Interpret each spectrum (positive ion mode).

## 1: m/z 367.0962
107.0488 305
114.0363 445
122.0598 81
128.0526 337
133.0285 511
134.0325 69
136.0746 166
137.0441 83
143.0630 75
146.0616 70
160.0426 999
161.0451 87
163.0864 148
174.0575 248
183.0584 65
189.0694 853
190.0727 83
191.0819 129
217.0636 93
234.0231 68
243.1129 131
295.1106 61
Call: C16H19N2O6S+; most likely C16H18N2O6S as [M+H]+. No structure assigned. Estimated probability 0.89. Elutes at 0.4 min.
Peaks:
295.1106 C14H19N2O3S+
243.1129 C14H15N2O2+
234.0231 C11H8NO3S+
217.0636 C8H13N2O3S+
191.0819 C10H11N2O2+
183.0584 C8H11N2OS+
174.0575 C7H12NO2S+
163.0864 C9H11N2O+
160.0426 C6H10NO2S+
143.0630 C6H11N2S+
137.0441 C4H9O5+
133.0285 C8H5O2+
128.0526 C6H10NS+
122.0598 C7H8NO+
114.0363 C5H8NS+
107.0488 C7H7O+

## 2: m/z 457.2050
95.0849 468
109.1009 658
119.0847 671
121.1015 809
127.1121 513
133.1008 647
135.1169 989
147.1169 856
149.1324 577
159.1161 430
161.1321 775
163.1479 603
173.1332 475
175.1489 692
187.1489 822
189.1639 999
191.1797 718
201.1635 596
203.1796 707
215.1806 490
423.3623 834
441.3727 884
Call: By mass alone: 173.1332 C13H17+, 163.1479 C12H19+, 161.1321 C12H17+, 159.1161 C12H15+, 149.1324 C11H17+, 147.1169 C11H15+, 135.1169 C10H15+, 133.1008 C10H13+, 127.1121 C8H15O+, 121.1015 C9H13+, 119.0847 C9H11+, 109.1009 C8H13+, 95.0849 C7H11+. Formula: undetermined. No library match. Elutes at 5.8 min.

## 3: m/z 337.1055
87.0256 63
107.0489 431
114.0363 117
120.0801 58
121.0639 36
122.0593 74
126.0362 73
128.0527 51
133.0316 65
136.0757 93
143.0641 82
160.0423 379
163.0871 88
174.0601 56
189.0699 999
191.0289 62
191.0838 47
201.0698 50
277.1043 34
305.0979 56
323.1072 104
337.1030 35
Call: Tentatively Diethylene glycol dibenzoate, O=C(OCCOCCOC(=O)c1ccccc1)c1ccccc1 or a related isomer (C18H18O5, [M+Na]+). Another ion of the same compound would help confirm this. Estimated probability 0.54. Elutes at 0.9 min.
Peaks:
337.1030 C18H18NaO5+ precursor
201.0698 C16H9+
189.0699 C15H9+
107.0489 C7H7O+

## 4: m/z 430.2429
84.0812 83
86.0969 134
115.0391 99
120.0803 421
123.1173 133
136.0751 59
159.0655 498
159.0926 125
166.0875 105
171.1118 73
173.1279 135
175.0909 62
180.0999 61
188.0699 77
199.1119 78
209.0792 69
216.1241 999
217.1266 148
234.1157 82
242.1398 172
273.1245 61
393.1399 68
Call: Tentatively COC(=O)CCC(=O)OCCN1C(C)(C)CC(OC(=O)CCC(=O)OC)CC1(C)C (C21H35NO8, [M+H]+). A better scan would help confirm this. Estimated probability 0.69. Elutes at 3.5 min.
Chance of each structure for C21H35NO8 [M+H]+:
COC(=O)CCC(=O)OCCN1C(C)(C)CC(OC(=O)CCC(=O)OC)CC1(C)C: 0.69
other: 0.31
Peaks:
242.1398 C12H20NO4+
216.1241 C10H18NO4+
199.1119 C14H15O+
188.0699 C11H10NO2+
159.0655 C7H11O4+
136.0751 C8H10NO+
123.1173 C9H15+
120.0803 C8H10N+
115.0391 C5H7O3+
86.0969 C5H12N+
84.0812 C5H10N+

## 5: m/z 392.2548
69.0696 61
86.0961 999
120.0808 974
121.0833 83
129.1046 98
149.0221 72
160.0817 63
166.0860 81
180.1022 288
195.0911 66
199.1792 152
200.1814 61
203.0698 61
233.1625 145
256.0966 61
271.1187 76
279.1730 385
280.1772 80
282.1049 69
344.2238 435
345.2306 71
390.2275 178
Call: Tentatively Ile-Leu-Phe, CCC(C)C(N)C(=O)NC(CC(C)C)C(=O)NC(Cc1ccccc1)C(=O)O or a related isomer (C21H33N3O4, [M+H]+). Estimated probability 0.51. Elutes at 3.7 min.
Chance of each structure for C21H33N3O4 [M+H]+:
Leu-Leu-Phe, CC(C)CC(N)C(=O)NC(CC(C)C)C(=O)NC(Cc1ccccc1)C(=O)O: 0.07
Ile-Leu-Phe, CCC(C)C(N)C(=O)NC(CC(C)C)C(=O)NC(Cc1ccccc1)C(=O)O: 0.07
Ile-Phe-Ile, CCC(C)C(N)C(=O)NC(Cc1ccccc1)C(=O)NC(C(=O)O)C(C)CC: 0.05
Ile-Ile-Phe, CCC(C)C(N)C(=O)NC(C(=O)NC(Cc1ccccc1)C(=O)O)C(C)CC: 0.05
Leu-Phe-Leu, CC(C)CC(N)C(=O)NC(Cc1ccccc1)C(=O)NC(CC(C)C)C(=O)O: 0.03
other: 0.73
Peaks:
203.0698 C12H11O3+
195.0911 C13H11N2+
180.1022 C10H14NO2+
166.0860 C9H12NO2+
120.0808 C8H10N+
86.0961 C5H12N+
69.0696 C5H9+

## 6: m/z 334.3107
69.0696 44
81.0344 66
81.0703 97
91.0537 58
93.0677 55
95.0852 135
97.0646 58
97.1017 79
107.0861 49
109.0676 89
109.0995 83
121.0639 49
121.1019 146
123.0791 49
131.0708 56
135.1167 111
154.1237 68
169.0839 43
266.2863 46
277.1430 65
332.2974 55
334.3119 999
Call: Tentative composition C22H40NO+. Estimated probability 0.78. Elutes at 8.5 min.
Peaks:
334.3119 C22H40NO+ precursor
135.1167 C10H15+
121.1019 C9H13+
121.0639 C8H9O+
107.0861 C8H11+
97.1017 C7H13+
97.0646 C6H9O+
95.0852 C7H11+
91.0537 C7H7+
81.0703 C6H9+
81.0344 C5H5O+
69.0696 C5H9+

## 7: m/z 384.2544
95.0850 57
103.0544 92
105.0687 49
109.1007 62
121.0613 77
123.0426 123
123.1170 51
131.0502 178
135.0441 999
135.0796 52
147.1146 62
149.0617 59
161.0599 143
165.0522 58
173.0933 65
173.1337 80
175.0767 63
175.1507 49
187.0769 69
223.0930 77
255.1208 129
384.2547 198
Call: Ion formula C24H34NO3+; adduct and structure open. Likely class: Benzodioxoles. A better scan would help confirm this. Estimated probability 0.97. Elutes at 7.5 min.
Peaks:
384.2547 C24H34NO3+ precursor
161.0599 C10H9O2+
135.0796 C9H11O+
135.0441 C8H7O2+
123.1170 C9H15+
109.1007 C8H13+
103.0544 C8H7+
95.0850 C7H11+

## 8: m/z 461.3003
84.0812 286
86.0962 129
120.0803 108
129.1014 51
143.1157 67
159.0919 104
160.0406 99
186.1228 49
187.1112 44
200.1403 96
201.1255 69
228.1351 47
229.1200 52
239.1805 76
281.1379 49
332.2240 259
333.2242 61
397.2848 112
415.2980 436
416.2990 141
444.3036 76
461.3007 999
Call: Precursor loses CH2O2 + H2O to 397.2848. By mass alone: 159.0919 C10H11N2+, 120.0803 C8H10N+, 86.0962 C5H12N+, 84.0812 C5H10N+. Formula: undetermined. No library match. Elutes at 3.4 min.

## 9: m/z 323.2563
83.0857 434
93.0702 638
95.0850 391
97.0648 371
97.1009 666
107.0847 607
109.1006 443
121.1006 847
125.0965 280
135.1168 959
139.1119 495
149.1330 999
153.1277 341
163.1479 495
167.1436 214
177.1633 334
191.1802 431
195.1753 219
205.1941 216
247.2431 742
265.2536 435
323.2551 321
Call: Tentative composition C18H36NaO3+. Estimated probability 0.75. Elutes at 7.1 min.
Chance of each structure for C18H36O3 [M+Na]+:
18-hydroxyoctadecanoic acid, O=C(O)CCCCCCCCCCCCCCCCCO: 0.24
10(S)-Hydroxyoctadecanoic acid, CCCCCCCCC(O)CCCCCCCCC(=O)O: 0.11
9-hydroxy-octadecanoate, CCCCCCCCCC(O)CCCCCCCC(=O)O: 0.04
11-Hydroxystearic acid, CCCCCCCC(O)CCCCCCCCCC(=O)O: 0.04
other: 0.57
Peaks:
323.2551 C18H36NaO3+ precursor
265.2536 C18H33O+
247.2431 C18H31+
205.1941 C15H25+
195.1753 C13H23O+
177.1633 C13H21+
167.1436 C11H19O+
163.1479 C12H19+
153.1277 C10H17O+
149.1330 C11H17+
139.1119 C9H15O+
135.1168 C10H15+
125.0965 C8H13O+
121.1006 C9H13+
109.1006 C8H13+
107.0847 C8H11+
97.1009 C7H13+
97.0648 C6H9O+
95.0850 C7H11+
93.0702 C7H9+
83.0857 C6H11+

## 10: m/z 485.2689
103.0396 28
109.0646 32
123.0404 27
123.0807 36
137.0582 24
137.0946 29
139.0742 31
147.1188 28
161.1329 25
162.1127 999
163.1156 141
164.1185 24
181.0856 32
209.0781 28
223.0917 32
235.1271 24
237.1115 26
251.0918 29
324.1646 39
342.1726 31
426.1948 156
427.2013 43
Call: Precursor loses C3H9N to 426.1948. By mass alone: 162.1127 C7H16NO3+. Formula: undetermined. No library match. Elutes at 5.4 min.

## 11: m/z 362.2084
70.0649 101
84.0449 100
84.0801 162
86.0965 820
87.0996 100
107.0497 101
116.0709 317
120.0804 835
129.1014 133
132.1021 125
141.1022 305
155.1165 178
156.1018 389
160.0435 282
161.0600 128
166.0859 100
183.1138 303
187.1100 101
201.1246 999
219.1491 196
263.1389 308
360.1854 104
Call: C19H28N3O4+; most likely C19H27N3O4 as [M+H]+. No structure assigned. Estimated probability 0.99. Elutes at 3.1 min.
Chance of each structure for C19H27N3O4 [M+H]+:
Val-Phe-Pro, CC(C)C(N)C(=O)NC(Cc1ccccc1)C(=O)N1CCCC1C(=O)O: 0.45
other: 0.55
Peaks:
263.1389 C14H19N2O3+
219.1491 C13H19N2O+
187.1100 C11H13N3+•
183.1138 C9H15N2O2+
166.0859 C9H12NO2+
161.0600 C10H9O2+
156.1018 C8H14NO2+
141.1022 C7H13N2O+
132.1021 C6H14NO2+
129.1014 C6H13N2O+
120.0804 C8H10N+
116.0709 C5H10NO2+
107.0497 C7H7O+
86.0965 C5H12N+
84.0801 C5H10N+
84.0449 C4H6NO+
70.0649 C4H8N+

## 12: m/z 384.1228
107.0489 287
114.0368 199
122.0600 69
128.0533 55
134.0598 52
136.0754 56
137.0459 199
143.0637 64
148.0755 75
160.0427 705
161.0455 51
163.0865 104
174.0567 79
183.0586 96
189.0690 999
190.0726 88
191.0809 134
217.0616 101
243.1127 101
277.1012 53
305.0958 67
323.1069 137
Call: Tentatively amoxicilloic acid, CC1(C)SC(C(NC(=O)C(N)c2ccc(O)cc2)C(=O)O)NC1C(=O)O or a related isomer (C16H21N3O6S, [M+H]+). Estimated probability 0.59. Elutes at 0.4 min.
Chance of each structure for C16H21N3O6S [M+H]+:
amoxicilloic acid, CC1(C)SC(C(NC(=O)C(N)c2ccc(O)cc2)C(=O)O)NC1C(=O)O: 0.59
other: 0.41
Peaks:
323.1069 C15H19N2O4S+
305.0958 C15H17N2O3S+
277.1012 C14H17N2O2S+
243.1127 C14H15N2O2+
217.0616 C11H9N2O3+
191.0809 C10H11N2O2+
183.0586 C8H11N2OS+
163.0865 C9H11N2O+
160.0427 C6H10NO2S+
148.0755 C9H10NO+
143.0637 C6H11N2S+
136.0754 C8H10NO+
134.0598 C8H8NO+
128.0533 C6H10NS+
122.0600 C7H8NO+
114.0368 C5H8NS+
107.0489 C7H7O+

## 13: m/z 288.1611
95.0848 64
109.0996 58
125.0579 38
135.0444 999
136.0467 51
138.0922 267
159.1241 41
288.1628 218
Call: Likely Piperanine, O=C(C=CCCc1ccc2c(c1)OCO2)N1CCCCC1 (C17H21NO3, [M+H]+). Estimated probability 0.83. Elutes at 5.5 min.
Chance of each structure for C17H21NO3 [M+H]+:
Piperanine, O=C(C=CCCc1ccc2c(c1)OCO2)N1CCCCC1: 0.83
other: 0.17
Peaks:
288.1628 C17H22NO3+ precursor
138.0922 C8H12NO+
135.0444 C8H7O2+ methylenedioxybenzyl or methoxybenzoyl
95.0848 C7H11+

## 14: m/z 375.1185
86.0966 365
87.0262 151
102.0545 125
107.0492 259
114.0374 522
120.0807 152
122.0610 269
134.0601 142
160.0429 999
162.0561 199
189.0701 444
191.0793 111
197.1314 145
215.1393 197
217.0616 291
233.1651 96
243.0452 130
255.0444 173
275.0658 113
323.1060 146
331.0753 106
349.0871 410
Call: By mass alone: 122.0610 C7H8NO+, 120.0807 C8H10N+, 107.0492 C7H7O+, 102.0545 C4H8NO2+, 86.0966 C5H12N+. Formula: undetermined. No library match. Elutes at 3.1 min.

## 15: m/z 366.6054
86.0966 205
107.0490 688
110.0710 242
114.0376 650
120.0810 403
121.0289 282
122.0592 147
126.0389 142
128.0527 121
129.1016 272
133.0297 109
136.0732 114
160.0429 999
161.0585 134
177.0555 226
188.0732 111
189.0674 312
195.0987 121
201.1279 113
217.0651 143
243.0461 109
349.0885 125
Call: By mass alone: 120.0810 C8H10N+, 110.0710 C5H8N3+, 86.0966 C5H12N+. Formula: undetermined. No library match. Elutes at 3.1 min.

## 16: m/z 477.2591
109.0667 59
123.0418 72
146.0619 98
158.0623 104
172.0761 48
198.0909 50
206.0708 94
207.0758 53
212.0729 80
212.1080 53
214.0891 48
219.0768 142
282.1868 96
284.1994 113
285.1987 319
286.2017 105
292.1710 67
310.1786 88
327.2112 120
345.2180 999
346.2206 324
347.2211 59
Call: C25H37N2O7+; most likely C25H36N2O7 as [M+H]+. No structure assigned. Estimated probability 0.82. Elutes at 4.5 min.
Peaks:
345.2180 C20H29N2O3+
327.2112 C13H31N2O7+
310.1786 C20H24NO2+
284.1994 C19H26NO+
282.1868 C19H24NO+
219.0768 C11H11N2O3+
212.1080 C14H14NO+
207.0758 C10H11N2O3+
198.0909 C13H12NO+
172.0761 C11H10NO+

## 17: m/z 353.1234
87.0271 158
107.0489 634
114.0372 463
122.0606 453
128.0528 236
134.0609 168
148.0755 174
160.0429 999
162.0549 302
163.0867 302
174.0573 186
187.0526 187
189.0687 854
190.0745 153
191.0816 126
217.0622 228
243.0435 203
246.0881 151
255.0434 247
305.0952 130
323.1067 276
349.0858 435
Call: By mass alone: 122.0606 C7H8NO+. Formula: undetermined. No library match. Elutes at 3.1 min.

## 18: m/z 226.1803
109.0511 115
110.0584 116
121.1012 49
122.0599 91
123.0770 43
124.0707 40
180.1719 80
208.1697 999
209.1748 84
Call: Tentative composition C13H24NO2+. This spectrum alone may not be enough to confirm it. Estimated probability 0.83. Elutes at 4.9 min.
Peaks:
208.1697 C13H22NO+
122.0599 C7H8NO+
121.1012 C9H13+

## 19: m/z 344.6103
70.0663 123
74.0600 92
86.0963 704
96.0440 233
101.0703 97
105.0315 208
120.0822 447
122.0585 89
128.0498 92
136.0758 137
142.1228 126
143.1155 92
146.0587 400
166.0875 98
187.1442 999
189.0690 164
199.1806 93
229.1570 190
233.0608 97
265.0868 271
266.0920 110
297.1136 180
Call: By mass alone: 142.1228 C8H16NO+, 128.0498 C9H6N+, 101.0703 C4H9N2O+, 86.0963 C5H12N+, 74.0600 C3H8NO+. Formula: undetermined. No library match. Elutes at 3.1 min.

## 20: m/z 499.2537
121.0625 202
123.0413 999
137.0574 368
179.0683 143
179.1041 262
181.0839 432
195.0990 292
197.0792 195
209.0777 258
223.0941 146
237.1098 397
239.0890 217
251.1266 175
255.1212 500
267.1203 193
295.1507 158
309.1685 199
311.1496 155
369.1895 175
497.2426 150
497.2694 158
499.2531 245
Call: Candidate ion formulas, none certain: C23H40NaO10+ (score 0.09, explains 92%). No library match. Elutes at 11.4 min.

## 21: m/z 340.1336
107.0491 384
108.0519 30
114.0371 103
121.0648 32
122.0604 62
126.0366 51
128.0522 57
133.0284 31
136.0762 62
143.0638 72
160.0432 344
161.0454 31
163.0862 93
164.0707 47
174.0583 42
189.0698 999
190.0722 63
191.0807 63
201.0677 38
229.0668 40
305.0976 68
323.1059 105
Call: Tentatively CC1(C)SC(CNC(=O)C(N)c2ccc(O)cc2)NC1C(=O)O or a related isomer (C15H21N3O4S, [M+H]+). Estimated probability 0.52. Elutes at 1.0 min.
Chance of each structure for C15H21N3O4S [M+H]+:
CC1(C)SC(CNC(=O)C(N)c2ccc(O)cc2)NC1C(=O)O: 0.37
other: 0.63
Peaks:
323.1059 C15H19N2O4S+
191.0807 C10H11N2O2+
189.0698 C7H13N2O2S+
174.0583 C7H12NO2S+
164.0707 C9H10NO2+
163.0862 C9H11N2O+
160.0432 C6H10NO2S+
143.0638 C6H11N2S+
136.0762 C8H10NO+
128.0522 C6H10NS+
126.0366 C6H8NS+
122.0604 C7H8NO+
114.0371 C5H8NS+
107.0491 C7H7O+

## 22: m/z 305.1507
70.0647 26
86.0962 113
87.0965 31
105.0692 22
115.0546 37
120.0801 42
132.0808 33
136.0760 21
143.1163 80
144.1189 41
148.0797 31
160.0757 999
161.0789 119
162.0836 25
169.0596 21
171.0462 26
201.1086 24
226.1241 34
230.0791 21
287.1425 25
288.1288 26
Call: C16H21N2O4+; most likely C16H20N2O4 as [M+H]+. No structure assigned. A better scan would help confirm this. Estimated probability 0.90. Elutes at 3.0 min.
Peaks:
160.0757 C10H10NO+
120.0801 C8H10N+
86.0962 C5H12N+

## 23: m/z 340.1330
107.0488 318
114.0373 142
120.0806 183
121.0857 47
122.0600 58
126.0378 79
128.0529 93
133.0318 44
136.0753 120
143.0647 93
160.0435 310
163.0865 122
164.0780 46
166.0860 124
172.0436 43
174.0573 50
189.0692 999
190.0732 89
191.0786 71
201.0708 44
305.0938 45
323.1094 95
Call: Tentatively CC1(C)SC(CNC(=O)C(N)c2ccc(O)cc2)NC1C(=O)O or a related isomer (C15H21N3O4S, [M+H]+). Estimated probability 0.52. Elutes at 0.5 min.
Chance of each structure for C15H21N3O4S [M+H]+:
CC1(C)SC(CNC(=O)C(N)c2ccc(O)cc2)NC1C(=O)O: 0.36
other: 0.64
Peaks:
305.0938 C15H17N2O3S+
189.0692 C7H13N2O2S+
174.0573 C7H12NO2S+
172.0436 C7H10NO2S+
166.0860 C9H12NO2+
163.0865 C9H11N2O+
160.0435 C6H10NO2S+
143.0647 C6H11N2S+
136.0753 C8H10NO+
133.0318 C5H9O2S+
128.0529 C6H10NS+
126.0378 C6H8NS+
122.0600 C7H8NO+
120.0806 C8H10N+
114.0373 C5H8NS+
107.0488 C7H7O+

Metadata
Sample origin: Homo sapiens
MS platform: maXis
Preparation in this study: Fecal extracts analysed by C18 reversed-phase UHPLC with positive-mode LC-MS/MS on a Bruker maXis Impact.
Treatment: ketone supplementation with ketogenic diet
Time: post supplementation
Method: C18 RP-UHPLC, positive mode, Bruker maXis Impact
Material: feces
Data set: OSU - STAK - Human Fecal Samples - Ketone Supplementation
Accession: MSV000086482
